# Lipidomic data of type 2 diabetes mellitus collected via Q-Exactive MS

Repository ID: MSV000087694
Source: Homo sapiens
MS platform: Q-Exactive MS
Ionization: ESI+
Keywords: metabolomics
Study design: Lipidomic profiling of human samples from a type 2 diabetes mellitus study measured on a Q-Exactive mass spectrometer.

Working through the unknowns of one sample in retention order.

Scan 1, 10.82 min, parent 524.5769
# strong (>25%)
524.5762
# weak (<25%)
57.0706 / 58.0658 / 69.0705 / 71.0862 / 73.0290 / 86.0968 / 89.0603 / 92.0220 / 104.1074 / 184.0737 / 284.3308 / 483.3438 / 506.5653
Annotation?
Low-mass fragments fit 104.1074 C5H14NO+, 89.0603 C4H9O2+, 86.0968 C5H12N+, 73.0290 C3H5O2+, 71.0862 C5H11+, 69.0705 C5H9+, 58.0658 C3H8N+.

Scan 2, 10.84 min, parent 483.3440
# strong (>25%)
85.1016 [C6H13+] / 483.3452 [precursor]
# weak (<25%)
57.0707 [C4H9+] / 71.0862 [C5H11+] / 85.0973 / 89.0604 / 92.0232 / 101.0599 [C5H9O2+] / 111.0446 [C6H7O2+] / 111.0807 [C7H11O+] / 129.0549 [C6H9O3+] / 147.0652 [C6H11O4+] / 297.2422 / 408.3828
What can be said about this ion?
Likely formula C29H48O4 ([M+Na]+, ion C29H48NaO4+). Likely class: Benzene and substituted derivatives. Another ion of the same compound would help confirm this. Estimated probability 0.87.

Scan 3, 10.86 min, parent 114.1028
# strong (>25%)
71.0611 [C3H7N2+ (C2H5N lost)] / 114.1029 [precursor]
# weak (<25%)
55.0187 / 56.0503 [C3H6N+ (C2H6N2 lost)] / 58.0659 [C3H8N+ (C2H4N2 lost)] / 70.0658 [C4H8N+ (CH4N2 lost)] / 72.0449 / 72.0815 [C4H10N+ (CH2N2 lost)] / 79.0548 / 88.9372 / 96.0812
Best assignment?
Likely formula C5H11N3 ([M+H]+, ion C5H12N3+). Estimated probability 0.73.

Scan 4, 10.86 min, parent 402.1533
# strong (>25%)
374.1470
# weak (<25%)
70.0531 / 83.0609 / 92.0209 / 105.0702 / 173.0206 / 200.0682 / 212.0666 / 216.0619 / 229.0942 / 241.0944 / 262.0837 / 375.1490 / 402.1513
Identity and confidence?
Low-mass fragments fit 105.0702 C8H9+, 83.0609 C4H7N2+.

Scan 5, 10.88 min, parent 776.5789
# strong (>25%)
184.0732 [C5H15NO4P+]
# weak (<25%)
86.0969 [C5H12N+] / 104.1073 / 124.9999 [C2H6O4P+] / 185.0768
Which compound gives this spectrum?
Likely formula C42H82NO9P ([M+H]+, ion C42H83NO9P+). Estimated probability 0.85.

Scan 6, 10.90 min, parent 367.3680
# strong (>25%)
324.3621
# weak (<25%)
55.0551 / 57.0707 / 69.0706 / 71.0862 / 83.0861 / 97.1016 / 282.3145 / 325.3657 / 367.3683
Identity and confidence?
Likely formula C23H46N2O ([M+H]+, ion C23H47N2O+).

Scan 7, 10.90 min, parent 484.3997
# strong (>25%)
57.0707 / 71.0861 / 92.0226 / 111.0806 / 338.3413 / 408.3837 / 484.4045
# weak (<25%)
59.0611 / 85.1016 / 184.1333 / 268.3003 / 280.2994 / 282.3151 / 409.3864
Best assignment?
Low-mass fragments fit 111.0806 C7H11O+, 85.1016 C6H13+, 71.0861 C5H11+.

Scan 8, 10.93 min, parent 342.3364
# strong (>25%)
58.0659 [C3H8N+] / 282.3151
# weak (<25%)
57.0705 [C4H9+] / 71.0861 [C5H11+] / 81.0701 / 83.0860 / 95.0863 / 157.8757 / 283.2628 / 298.3361 / 301.1421 / 342.3376 [precursor]
Identity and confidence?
Likely formula C21H43NO2 ([M+H]+, ion C21H44NO2+). Estimated probability 0.87.

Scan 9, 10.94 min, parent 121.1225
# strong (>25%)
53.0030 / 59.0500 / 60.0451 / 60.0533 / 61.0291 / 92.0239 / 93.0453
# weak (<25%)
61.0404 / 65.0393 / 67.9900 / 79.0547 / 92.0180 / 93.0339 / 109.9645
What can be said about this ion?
Unknown.

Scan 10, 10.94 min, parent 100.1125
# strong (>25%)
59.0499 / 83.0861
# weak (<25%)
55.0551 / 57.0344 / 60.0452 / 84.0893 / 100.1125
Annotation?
Composition C6H14N+; not identified further.

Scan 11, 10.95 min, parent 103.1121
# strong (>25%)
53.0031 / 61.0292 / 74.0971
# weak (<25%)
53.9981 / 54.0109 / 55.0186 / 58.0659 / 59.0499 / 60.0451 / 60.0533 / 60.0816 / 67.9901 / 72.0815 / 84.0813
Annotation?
Low-mass fragments fit 74.0971 C4H12N+, 72.0815 C4H10N+.

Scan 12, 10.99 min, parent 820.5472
# strong (>25%)
86.0969 [C5H12N+] / 146.9816 [C2H5NaO4P+] / 184.0735 / 637.4779 [C41H66O3P+ (C3H14NNaO6 lost)] / 820.5472 [precursor]
# weak (<25%)
67.0548 [C5H7+] / 71.0736 / 79.0547 [C6H7+] / 91.0546 [C7H7+] / 93.0704 [C7H9+] / 124.9998 / 489.2356 / 638.4805 / 761.4678
Identity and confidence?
Likely formula C44H80NO9P ([M+Na]+, ion C44H80NNaO9P+). Estimated probability 0.75.

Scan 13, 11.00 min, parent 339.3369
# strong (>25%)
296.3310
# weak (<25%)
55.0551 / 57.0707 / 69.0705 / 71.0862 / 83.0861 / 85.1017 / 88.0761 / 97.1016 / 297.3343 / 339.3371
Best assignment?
Composition C21H43N2O+; not identified further.

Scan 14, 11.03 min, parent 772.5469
# strong (>25%)
184.0732 [C5H15NO4P+]
# weak (<25%)
60.0815 / 86.0969 [C5H12N+] / 92.0199 / 124.9998 [C2H6O4P+] / 772.5514 [precursor]
What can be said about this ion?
Likely the lipid PC 34:3;O (C42H78NO9P, [M+H]+). Estimated probability 0.87.

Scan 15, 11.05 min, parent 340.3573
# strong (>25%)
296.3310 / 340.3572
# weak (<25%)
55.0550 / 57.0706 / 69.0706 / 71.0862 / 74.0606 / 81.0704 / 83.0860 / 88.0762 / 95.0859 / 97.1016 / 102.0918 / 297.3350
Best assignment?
Composition C22H46NO+; not identified further.
